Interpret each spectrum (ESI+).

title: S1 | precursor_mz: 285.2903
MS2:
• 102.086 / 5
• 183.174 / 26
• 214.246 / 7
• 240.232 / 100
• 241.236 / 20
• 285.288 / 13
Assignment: Tentatively N-[3-(Dimethylamino)propyl]dodecanamide, CCCCCCCCCCCC(=O)NCCCN(C)C or a related isomer (C17H36N2O, [M+H]+). (p = 0.53). Retention time: 377 s.
Candidates for C17H36N2O [M+H]+, with the chance of each: 0.46 N-[3-(Dimethylamino)propyl]dodecanamide, CCCCCCCCCCCC(=O)NCCCN(C)C; 0.12 N-[3-(ethylamino)propyl]dodecanamide, CCCCCCCCCCCC(=O)NCCCNCC; 0.12 N-[2-(dimethylamino)ethyl]tridecanamide, CCCCCCCCCCCCC(=O)NCCN(C)C; 0.30 not listed
Peaks: 183.174 = C12H23O+; 240.232 = C15H30NO+ loss of C2H7N; 285.288 = precursor

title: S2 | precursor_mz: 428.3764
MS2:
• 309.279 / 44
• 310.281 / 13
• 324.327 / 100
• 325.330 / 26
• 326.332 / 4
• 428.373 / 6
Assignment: C25H50NO4+; most likely C25H50NO4 as [M]+. No structure assigned. This scan alone may not settle the call. (p = 0.73). Retention time: 512 s.
Candidates for C25H50NO4 [M]+, with the chance of each: 0.31 CCCCCCCCC=CCCCCCCCC(=O)OCC[N+](C)(CCO)CCO; 0.69 not listed
Peaks: 309.279 = C20H37O2+; 324.327 = C21H42NO+; 428.373 = precursor

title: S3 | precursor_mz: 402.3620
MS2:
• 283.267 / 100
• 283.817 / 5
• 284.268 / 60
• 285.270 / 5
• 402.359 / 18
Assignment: Composition C23H48NO4+; not identified further. This scan alone may not settle the call. Much of the strong signal is not assigned to this ion. Retention time: 482 s.

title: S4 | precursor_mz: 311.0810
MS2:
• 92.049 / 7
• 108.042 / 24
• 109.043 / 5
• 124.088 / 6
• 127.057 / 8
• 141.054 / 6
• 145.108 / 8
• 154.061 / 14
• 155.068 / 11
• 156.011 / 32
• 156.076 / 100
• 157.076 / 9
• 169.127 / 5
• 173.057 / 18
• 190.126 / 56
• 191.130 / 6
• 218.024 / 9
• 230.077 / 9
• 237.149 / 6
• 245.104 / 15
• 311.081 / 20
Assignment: Likely Sulfadimethoxine, COc1cc(NS(=O)(=O)c2ccc(N)cc2)nc(OC)n1 (C12H14N4O4S, [M+H]+). Likely class: Benzene and substituted derivatives. (p = 0.75). Retention time: 287 s.
Candidates for C12H14N4O4S [M+H]+, with the chance of each: 0.75 Sulfadimethoxine, COc1cc(NS(=O)(=O)c2ccc(N)cc2)nc(OC)n1; 0.09 sulphamoprine, COc1cc(OC)nc(NS(=O)(=O)c2ccc(N)cc2)n1; 0.05 Sulfadoxine, COc1ncnc(NS(=O)(=O)c2ccc(N)cc2)c1OC; 0.11 not listed
Peaks: 92.049 = C6H6N+; 124.088 = C6H10N3+; 127.057 = C7H11S+; 141.054 = C7H9O3+; 154.061 = C6H8N3O2+; 156.011 = C6H6NO2S+; 156.076 = C6H10N3O2+; 157.076 = C10H9N2+; 173.057 = C6H9N2O4+; 218.024 = C6H8N3O4S+ loss of C6H7N; 245.104 = C12H13N4O2+ loss of H2O2S; 311.081 = precursor

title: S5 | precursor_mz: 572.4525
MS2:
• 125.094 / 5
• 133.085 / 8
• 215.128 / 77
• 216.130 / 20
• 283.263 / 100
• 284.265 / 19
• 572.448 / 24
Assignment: Ion formula probably C32H62NO7+. (p = 0.67). Retention time: 523 s.
Candidates for C32H62NO7 [M]+, with the chance of each: 0.14 CCCCCCCCCCCCCCCC(=O)OCC[N+](C)(CCO)CCOC(=O)CCCCCCCC(=O)O (in silico); 0.86 not listed
Peaks: 215.128 = C11H19O4+; 283.263 = C18H35O2+; 572.448 = precursor

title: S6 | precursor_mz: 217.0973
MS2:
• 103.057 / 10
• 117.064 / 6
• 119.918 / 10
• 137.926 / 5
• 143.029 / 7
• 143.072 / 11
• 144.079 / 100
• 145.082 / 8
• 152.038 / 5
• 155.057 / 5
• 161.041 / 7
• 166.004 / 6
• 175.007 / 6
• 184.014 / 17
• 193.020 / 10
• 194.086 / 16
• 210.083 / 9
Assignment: C12H13N2O2+; most likely C12H12N2O2 as [M+H]+. No structure assigned. (p = 0.71). Retention time: 181 s.
Peaks: 117.064 = C4H9N2O2+; 144.079 = C10H10N+ loss of C2H3NO2

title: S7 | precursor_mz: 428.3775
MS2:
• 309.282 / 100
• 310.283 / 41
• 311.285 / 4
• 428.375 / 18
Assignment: Tentatively CCCCCCCCC=CCCCCCCCC(=O)OCC[N+](C)(CCO)CCO or a related isomer (C25H50NO4, [M]+). (p = 0.59). Retention time: 496 s.
Candidates for C25H50NO4 [M]+, with the chance of each: 0.59 CCCCCCCCC=CCCCCCCCC(=O)OCC[N+](C)(CCO)CCO; 0.41 not listed
Peaks: 309.282 = C20H37O2+; 428.375 = precursor

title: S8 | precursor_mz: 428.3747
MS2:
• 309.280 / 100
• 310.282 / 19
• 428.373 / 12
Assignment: Tentatively CCCCCCCCC=CCCCCCCCC(=O)OCC[N+](C)(CCO)CCO or a related isomer (C25H50NO4, [M]+). (p = 0.59). Retention time: 493 s.
Candidates for C25H50NO4 [M]+, with the chance of each: 0.59 CCCCCCCCC=CCCCCCCCC(=O)OCC[N+](C)(CCO)CCO; 0.41 not listed
Peaks: 309.280 = C20H37O2+; 428.373 = precursor

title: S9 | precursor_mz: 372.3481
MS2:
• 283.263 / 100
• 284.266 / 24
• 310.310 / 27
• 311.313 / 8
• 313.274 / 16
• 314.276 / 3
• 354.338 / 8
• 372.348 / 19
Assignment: C22H46NO3+; most likely C22H45NO3 as [M+H]+. No structure assigned. (p = 0.81). Retention time: 496 s.
Candidates for C22H46NO3 [M]+, with the chance of each: 0.11 2-hexadecanoyloxyethyl-(2-hydroxyethyl)-dimethylazanium, CCCCCCCCCCCCCCCC(=O)OCC[N+](C)(C)CCO; 0.89 not listed
Peaks: 283.263 = C18H35O2+ loss of C4H11NO; 310.310 = C20H40NO+ loss of C2H6O2; 313.274 = C19H37O3+ loss of C3H9N; 354.338 = C22H44NO2+ loss of H2O; 372.348 = precursor

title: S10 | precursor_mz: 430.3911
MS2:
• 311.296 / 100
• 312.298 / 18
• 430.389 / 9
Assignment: Tentatively bis(2-hydroxyethyl)-methyl-(2-octadecanoyloxyethyl)azanium, CCCCCCCCCCCCCCCCCC(=O)OCC[N+](C)(CCO)CCO or a related isomer (C25H52NO4, [M]+). (p = 0.62). Retention time: 525 s.
Candidates, with the chance of each: 0.62 bis(2-hydroxyethyl)-methyl-(2-octadecanoyloxyethyl)azanium, CCCCCCCCCCCCCCCCCC(=O)OCC[N+](C)(CCO)CCO as [M]+; 0.04 2-(2-prop-2-enoxyethoxy)ethyl octadecanoate, C=CCOCCOCCOC(=O)CCCCCCCCCCCCCCCCC as [M+NH4]+; 0.03 2-[2-[2-(methylamino)ethoxy]ethoxy]ethyl octadecanoate, CCCCCCCCCCCCCCCCCC(=O)OCCOCCOCCNC as [M+H]+; 0.31 not listed
Peaks: 311.296 = C20H39O2+; 430.389 = precursor

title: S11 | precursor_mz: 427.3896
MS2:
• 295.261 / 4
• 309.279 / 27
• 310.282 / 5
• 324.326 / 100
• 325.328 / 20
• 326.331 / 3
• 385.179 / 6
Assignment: Tentatively carboxymethyl-dimethyl-[3-(octadecanoylamino)propyl]azanium, CCCCCCCCCCCCCCCCCC(=O)NCCC[N+](C)(C)CC(=O)[O-] or a related isomer (C25H50N2O3, [M+H]+). (p = 0.66). Retention time: 515 s.
Candidates for C25H50N2O3 [M+H]+, with the chance of each: 0.66 carboxymethyl-dimethyl-[3-(octadecanoylamino)propyl]azanium, CCCCCCCCCCCCCCCCCC(=O)NCCC[N+](C)(C)CC(=O)[O-]; 0.06 CC(C)CCCCCCCCCCCCCCC(=O)NCCC[N+](C)(C)CC(=O)[O-]; 0.28 not listed
Peaks: 309.279 = C20H37O2+; 324.326 = C21H42NO+

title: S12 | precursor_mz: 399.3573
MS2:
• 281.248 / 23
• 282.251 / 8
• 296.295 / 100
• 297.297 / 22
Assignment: Likely pendecamaine, CCCCCCCCCCCCCCCC(=O)NCCC[N+](C)(C)CC(=O)[O-] or a close isomer (C23H46N2O3, [M+H]+). Likely class: Carboxylic acids and derivatives. (p = 0.79). Retention time: 466 s.
Candidates for C23H46N2O3 [M+H]+, with the chance of each: 0.79 pendecamaine, CCCCCCCCCCCCCCCC(=O)NCCC[N+](C)(C)CC(=O)[O-]; 0.21 not listed
Peaks: 281.248 = C18H33O2+; 296.295 = C19H38NO+

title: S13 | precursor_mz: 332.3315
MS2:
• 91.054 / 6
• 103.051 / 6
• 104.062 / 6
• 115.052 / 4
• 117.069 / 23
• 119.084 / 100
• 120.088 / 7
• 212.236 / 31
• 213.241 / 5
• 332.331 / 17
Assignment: Tentatively dodecyl-[(4-ethylphenyl)methyl]-dimethylazanium, CCCCCCCCCCCC[N+](C)(C)Cc1ccc(CC)cc1 or a related isomer (C23H42N, [M]+). (p = 0.59). Retention time: 481 s.
Candidates for C23H42N [M]+, with the chance of each: 0.59 dodecyl-[(4-ethylphenyl)methyl]-dimethylazanium, CCCCCCCCCCCC[N+](C)(C)Cc1ccc(CC)cc1; 0.41 not listed
Peaks: 91.054 = C7H7+; 117.069 = C9H9+; 119.084 = C9H11+; 212.236 = C14H30N+; 332.331 = precursor

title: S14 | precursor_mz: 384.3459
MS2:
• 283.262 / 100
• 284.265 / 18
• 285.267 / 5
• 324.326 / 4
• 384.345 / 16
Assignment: Ion formula probably C23H46NO3+. (p = 0.85). Retention time: 509 s.
Peaks: 283.262 = C18H35O2+; 324.326 = C21H42NO+ loss of C2H4O2; 384.345 = precursor

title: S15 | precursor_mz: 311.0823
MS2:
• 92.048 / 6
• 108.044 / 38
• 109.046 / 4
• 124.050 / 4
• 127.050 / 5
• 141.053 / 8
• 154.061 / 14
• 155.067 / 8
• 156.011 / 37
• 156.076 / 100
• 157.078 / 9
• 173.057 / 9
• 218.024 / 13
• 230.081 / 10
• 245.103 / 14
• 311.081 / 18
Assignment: Likely Sulfadimethoxine, COc1cc(NS(=O)(=O)c2ccc(N)cc2)nc(OC)n1 (C12H14N4O4S, [M+H]+). (p = 0.78). Retention time: 284 s.
Candidates for C12H14N4O4S [M+H]+, with the chance of each: 0.78 Sulfadimethoxine, COc1cc(NS(=O)(=O)c2ccc(N)cc2)nc(OC)n1; 0.09 sulphamoprine, COc1cc(OC)nc(NS(=O)(=O)c2ccc(N)cc2)n1; 0.05 Sulfadoxine, COc1ncnc(NS(=O)(=O)c2ccc(N)cc2)c1OC; 0.08 not listed
Peaks: 92.048 = C6H6N+; 108.044 = C6H6NO+; 127.050 = C5H7N2O2+; 154.061 = C6H8N3O2+; 156.011 = C6H6NO2S+; 156.076 = C6H10N3O2+; 173.057 = C6H9N2O4+; 218.024 = C6H8N3O4S+ loss of C6H7N; 245.103 = C12H13N4O2+ loss of H2O2S; 311.081 = precursor

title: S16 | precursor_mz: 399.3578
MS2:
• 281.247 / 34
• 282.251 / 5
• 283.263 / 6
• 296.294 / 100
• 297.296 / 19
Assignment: Likely pendecamaine, CCCCCCCCCCCCCCCC(=O)NCCC[N+](C)(C)CC(=O)[O-] or a close isomer (C23H46N2O3, [M+H]+). (p = 0.78). Retention time: 468 s.
Candidates for C23H46N2O3 [M+H]+, with the chance of each: 0.78 pendecamaine, CCCCCCCCCCCCCCCC(=O)NCCC[N+](C)(C)CC(=O)[O-]; 0.22 not listed
Peaks: 281.247 = C18H33O2+; 283.263 = C18H35O2+; 296.294 = C19H38NO+

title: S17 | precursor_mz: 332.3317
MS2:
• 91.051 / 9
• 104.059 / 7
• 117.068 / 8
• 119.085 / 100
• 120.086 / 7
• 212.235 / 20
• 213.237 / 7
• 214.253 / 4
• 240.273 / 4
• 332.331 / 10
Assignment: Likely dodecyl-[(4-ethylphenyl)methyl]-dimethylazanium, CCCCCCCCCCCC[N+](C)(C)Cc1ccc(CC)cc1 or a close isomer (C23H42N, [M]+). Likely class: Benzene and substituted derivatives. (p = 0.72). Retention time: 493 s.
Candidates for C23H42N [M]+, with the chance of each: 0.72 dodecyl-[(4-ethylphenyl)methyl]-dimethylazanium, CCCCCCCCCCCC[N+](C)(C)Cc1ccc(CC)cc1; 0.28 not listed
Peaks: 117.068 = C9H9+; 119.085 = C9H11+; 212.235 = C14H30N+; 332.331 = precursor

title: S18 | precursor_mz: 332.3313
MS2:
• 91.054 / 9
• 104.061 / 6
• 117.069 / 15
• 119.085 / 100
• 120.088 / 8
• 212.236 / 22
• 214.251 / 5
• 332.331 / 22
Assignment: Tentatively dodecyl-[(4-ethylphenyl)methyl]-dimethylazanium, CCCCCCCCCCCC[N+](C)(C)Cc1ccc(CC)cc1 or a related isomer (C23H42N, [M]+). (p = 0.59). Retention time: 492 s.
Candidates for C23H42N [M]+, with the chance of each: 0.59 dodecyl-[(4-ethylphenyl)methyl]-dimethylazanium, CCCCCCCCCCCC[N+](C)(C)Cc1ccc(CC)cc1; 0.41 not listed
Peaks: 91.054 = C7H7+; 117.069 = C9H9+; 119.085 = C9H11+; 212.236 = C14H30N+; 214.251 = C14H32N+; 332.331 = precursor

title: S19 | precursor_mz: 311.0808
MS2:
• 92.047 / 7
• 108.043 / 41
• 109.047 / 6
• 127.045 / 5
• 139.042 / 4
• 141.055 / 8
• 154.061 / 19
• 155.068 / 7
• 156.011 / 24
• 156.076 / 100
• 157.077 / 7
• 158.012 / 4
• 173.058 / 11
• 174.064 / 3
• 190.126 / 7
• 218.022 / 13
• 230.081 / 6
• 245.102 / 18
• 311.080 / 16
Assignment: Likely Sulfadimethoxine, COc1cc(NS(=O)(=O)c2ccc(N)cc2)nc(OC)n1 (C12H14N4O4S, [M+H]+). (p = 0.78). Retention time: 286 s.
Candidates for C12H14N4O4S [M+H]+, with the chance of each: 0.78 Sulfadimethoxine, COc1cc(NS(=O)(=O)c2ccc(N)cc2)nc(OC)n1; 0.09 sulphamoprine, COc1cc(OC)nc(NS(=O)(=O)c2ccc(N)cc2)n1; 0.05 Sulfadoxine, COc1ncnc(NS(=O)(=O)c2ccc(N)cc2)c1OC; 0.08 not listed
Peaks: 139.042 = C4H11O3S+; 141.055 = C7H9O3+; 154.061 = C6H8N3O2+; 156.011 = C6H6NO2S+; 156.076 = C6H10N3O2+; 218.022 = C6H8N3O4S+ loss of C6H7N; 245.102 = C12H13N4O2+ loss of H2O2S; 311.080 = precursor

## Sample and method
Organism listed for the study: Homo sapiens
Instrument: maXis
Sample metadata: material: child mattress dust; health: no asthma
Data set: Mattress Dust
MassIVE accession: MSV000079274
